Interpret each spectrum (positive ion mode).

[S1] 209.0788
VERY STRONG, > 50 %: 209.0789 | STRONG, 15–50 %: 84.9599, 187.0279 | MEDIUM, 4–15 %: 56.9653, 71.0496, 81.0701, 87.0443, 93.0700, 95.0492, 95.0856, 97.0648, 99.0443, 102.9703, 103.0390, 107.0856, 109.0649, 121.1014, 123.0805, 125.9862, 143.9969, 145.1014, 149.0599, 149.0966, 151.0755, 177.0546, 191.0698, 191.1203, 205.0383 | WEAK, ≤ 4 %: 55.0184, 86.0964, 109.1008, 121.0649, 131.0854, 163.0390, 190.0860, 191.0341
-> Small ions: 131.0854 C10H11+, 109.1008 C8H13+, 107.0856 C8H11+, 103.0390 C4H7O3+, 99.0443 C5H7O2+, 95.0856 C7H11+, 93.0700 C7H9+, 87.0443 C4H7O2+, 81.0701 C6H9+, 71.0496 C4H7O+, 55.0184 C3H3O+. Retention time: 40 s.

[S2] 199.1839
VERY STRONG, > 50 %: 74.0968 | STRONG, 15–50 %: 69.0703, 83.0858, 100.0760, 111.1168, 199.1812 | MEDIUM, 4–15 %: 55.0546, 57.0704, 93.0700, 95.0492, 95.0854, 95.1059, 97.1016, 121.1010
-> Unknown. Retention time: 22 s.

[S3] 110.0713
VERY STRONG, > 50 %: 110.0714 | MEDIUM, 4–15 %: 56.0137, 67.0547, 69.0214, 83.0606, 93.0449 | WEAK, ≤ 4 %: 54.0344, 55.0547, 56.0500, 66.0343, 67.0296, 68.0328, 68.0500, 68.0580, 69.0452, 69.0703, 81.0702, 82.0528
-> Likely formula C5H7N3 ([M+H]+, ion C5H8N3+). Retention time: 18 s.

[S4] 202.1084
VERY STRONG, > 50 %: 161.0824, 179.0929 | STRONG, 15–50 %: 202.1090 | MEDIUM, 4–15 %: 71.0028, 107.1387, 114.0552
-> Ion formula probably C10H12N5+. Retention time: 29 s.

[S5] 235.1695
VERY STRONG, > 50 %: 235.1696 [precursor] | STRONG, 15–50 %: 57.0705 [C4H9+], 179.1070 [C11H15O2+ (loss of C4H8)] | WEAK, ≤ 4 %: 54.9329
-> [M+H]+ of C15H22O2; a weak lead is 3,5-Ditert-butyl-4-hydroxybenzaldehyde, CC(C)(C)c1cc(C=O)cc(C(C)(C)C)c1O or something close to it. Retention time: 15 s.
Candidates for C15H22O2 [M+H]+, with the chance of each: 3,5-Ditert-butyl-4-hydroxybenzaldehyde, CC(C)(C)c1cc(C=O)cc(C(C)(C)C)c1O, p=48%; 3,5-Di-tert-butylsalicylaldehyde, CC(C)(C)c1cc(C=O)c(O)c(C(C)(C)C)c1, p=15%; something else, p=37%

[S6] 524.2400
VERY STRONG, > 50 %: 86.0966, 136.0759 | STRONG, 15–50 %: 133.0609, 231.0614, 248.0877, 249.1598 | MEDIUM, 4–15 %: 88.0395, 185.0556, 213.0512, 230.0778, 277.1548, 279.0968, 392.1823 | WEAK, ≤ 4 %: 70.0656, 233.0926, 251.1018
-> Small ions: 88.0395 C3H6NO2+, 86.0966 C5H12N+. Retention time: 37 s.

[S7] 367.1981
VERY STRONG, > 50 %: 70.0655 [C4H8N+], 127.0867 [C6H11N2O+], 155.0817 [C7H11N2O2+], 213.1236 [C10H17N2O3+] | STRONG, 15–50 %: 252.1344 [C12H18N3O3+] | MEDIUM, 4–15 %: 116.0707 [C5H10NO2+], 183.0997, 367.2009 [precursor] | WEAK, ≤ 4 %: 224.1397
-> [M+H]+ of C17H26N4O5; a weak lead is NCC(=O)N1CCCC1C(=O)N1CCCC1C(=O)N1CCCC1C(=O)O or something close to it. Retention time: 46 s.
Candidates for C17H26N4O5 [M+H]+, with the chance of each: NCC(=O)N1CCCC1C(=O)N1CCCC1C(=O)N1CCCC1C(=O)O, p=65%; something else, p=35%

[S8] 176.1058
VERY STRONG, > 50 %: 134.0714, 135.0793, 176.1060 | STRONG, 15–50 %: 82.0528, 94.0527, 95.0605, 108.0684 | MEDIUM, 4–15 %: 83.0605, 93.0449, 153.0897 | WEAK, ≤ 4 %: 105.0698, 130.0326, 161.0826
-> Ion formula probably C11H14NO+. The call may need more than this one scan. Retention time: 15 s.

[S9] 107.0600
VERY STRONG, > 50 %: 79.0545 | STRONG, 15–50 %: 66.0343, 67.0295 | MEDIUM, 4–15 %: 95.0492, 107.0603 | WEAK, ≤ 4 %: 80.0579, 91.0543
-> Composition C6H7N2+; not identified further. Retention time: 7 s.

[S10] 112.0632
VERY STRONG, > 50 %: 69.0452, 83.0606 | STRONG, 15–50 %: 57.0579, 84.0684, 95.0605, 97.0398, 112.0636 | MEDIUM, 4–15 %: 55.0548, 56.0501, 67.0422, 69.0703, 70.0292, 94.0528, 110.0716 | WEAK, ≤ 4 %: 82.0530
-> Losses from the precursor: CO to 84.0684. Small ions: 97.0398 C4H5N2O+, 95.0605 C5H7N2+, 83.0606 C4H7N2+, 70.0292 C3H4NO+, 69.0452 C3H5N2+, 56.0501 C3H6N+. Retention time: 17 s.

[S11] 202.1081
VERY STRONG, > 50 %: 161.0827 [C8H9N4+ (loss of C2H3N)], 179.0928 | MEDIUM, 4–15 %: 51.0404, 156.9655, 202.1092 [precursor]
-> Ion formula probably C10H12N5+. Retention time: 9 s.

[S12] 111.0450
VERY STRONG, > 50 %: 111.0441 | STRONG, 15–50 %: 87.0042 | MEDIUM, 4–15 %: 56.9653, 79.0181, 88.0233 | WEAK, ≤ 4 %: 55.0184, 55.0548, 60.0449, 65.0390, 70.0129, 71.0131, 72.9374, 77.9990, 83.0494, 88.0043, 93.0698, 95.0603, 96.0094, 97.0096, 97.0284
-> Losses from the precursor: CO to 83.0494, CH4O to 79.0181. Small ions: 83.0494 C5H7O+, 79.0181 C5H3O+, 71.0131 C3H3O2+, 65.0390 C5H5+, 55.0548 C4H7+, 55.0184 C3H3O+. Retention time: 44 s.

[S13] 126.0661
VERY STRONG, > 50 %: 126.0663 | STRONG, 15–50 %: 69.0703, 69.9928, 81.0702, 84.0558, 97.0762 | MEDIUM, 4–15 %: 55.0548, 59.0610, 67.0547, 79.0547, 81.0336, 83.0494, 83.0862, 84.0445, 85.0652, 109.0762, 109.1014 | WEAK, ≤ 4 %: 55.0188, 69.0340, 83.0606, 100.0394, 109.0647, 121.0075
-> Composition C5H8N3O+; not identified further. This scan alone may not settle the call. Retention time: 17 s.

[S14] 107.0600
VERY STRONG, > 50 %: 66.0343 [C4H4N+ (loss of C2H3N)], 67.0295 [C3H3N2+ (loss of C3H4)], 79.0545 | MEDIUM, 4–15 %: 91.0291 [C5H3N2+ (loss of CH4)], 95.0493, 107.0603 [precursor]
-> Composition C6H7N2+; not identified further. Retention time: 17 s.

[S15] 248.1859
VERY STRONG, > 50 %: 86.0966 [C5H12N+], 109.0648 [C7H9O+], 167.1067 [C10H15O2+ (loss of C2H11NO2)], 185.1170 [C10H17O3+ (loss of C2H9NO)], 195.1014, 213.1125, 215.0892 | STRONG, 15–50 %: 72.0812 [C4H10N+], 81.0702 [C6H9+], 84.9599, 85.0650 [C5H9O+], 88.0394 [C3H6NO2+], 95.0494 [C6H7O+], 95.0858 [C7H11+], 97.0649 [C6H9O+], 99.0442 [C5H7O2+], 104.0528, 107.0855 [C8H11+], 125.0597 [C7H9O2+], 125.0962, 127.0754 [C7H11O2+], 132.1018 [C6H14NO2+], 135.0807 [C9H11O+], 140.9639, 149.0963 [C10H13O+ (loss of C2H13NO3)], 155.1069 [C9H15O2+ (loss of C3H11NO2)], 161.0124, 167.0705, 172.1339 [C9H18NO2+ (loss of C3H8O2)], 177.0909, 183.1019, 195.0647, 201.0437, 201.1231, 207.0629, 213.0769
-> Ion formula probably C12H26NO4+. This scan alone may not settle the call. Retention time: 41 s.

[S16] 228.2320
VERY STRONG, > 50 %: 228.2326 [precursor] | STRONG, 15–50 %: 57.0705 [C4H9+], 69.0703 [C5H9+] | MEDIUM, 4–15 %: 73.9463, 97.1013 [C7H13+], 133.1008, 145.1016, 173.1332, 187.1481, 209.2211, 213.1650 | WEAK, ≤ 4 %: 73.0528
-> [M+H]+ of C14H29NO; a weak lead is Tetradecanamide, CCCCCCCCCCCCCC(N)=O or something close to it. Retention time: 23 s.
Candidates for C14H29NO [M+H]+, with the chance of each: Tetradecanamide, CCCCCCCCCCCCCC(N)=O, p=53%; something else, p=47%

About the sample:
Species: Homo sapiens
Acquired on: Q Exactive
Method: C18 positive ESI, Q Exactive
Clinical group: healthy
Material: oral cavity
Extract: ethanol-water (9:1)
Study: Amerindians UrbanizationGradient
